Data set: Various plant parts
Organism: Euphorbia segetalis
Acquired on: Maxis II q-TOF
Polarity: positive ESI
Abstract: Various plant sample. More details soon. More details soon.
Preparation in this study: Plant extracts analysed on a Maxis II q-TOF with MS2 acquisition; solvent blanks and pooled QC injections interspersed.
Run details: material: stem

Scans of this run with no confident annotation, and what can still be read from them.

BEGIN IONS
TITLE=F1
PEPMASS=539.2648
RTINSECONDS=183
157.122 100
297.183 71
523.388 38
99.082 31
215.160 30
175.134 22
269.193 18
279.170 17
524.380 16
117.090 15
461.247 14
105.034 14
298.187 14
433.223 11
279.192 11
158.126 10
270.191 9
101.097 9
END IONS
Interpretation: Precursor loses C12H20O10 to 215.160. Low-mass fragments fit 99.082 C6H11O+. No confident formula. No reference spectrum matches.

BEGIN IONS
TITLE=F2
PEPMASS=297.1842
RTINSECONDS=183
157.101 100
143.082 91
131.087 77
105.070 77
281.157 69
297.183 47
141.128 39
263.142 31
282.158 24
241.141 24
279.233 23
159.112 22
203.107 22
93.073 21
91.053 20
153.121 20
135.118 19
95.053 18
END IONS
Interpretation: Best ion formula, uncertain: C20H25O2+. Much of the strong signal is not assigned to this ion.

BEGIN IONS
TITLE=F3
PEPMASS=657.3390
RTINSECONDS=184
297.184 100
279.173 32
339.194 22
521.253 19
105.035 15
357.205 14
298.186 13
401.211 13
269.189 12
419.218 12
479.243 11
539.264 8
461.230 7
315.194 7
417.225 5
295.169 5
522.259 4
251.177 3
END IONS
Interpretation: Formula candidates: C33H54O11P+ 0.10. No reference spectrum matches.
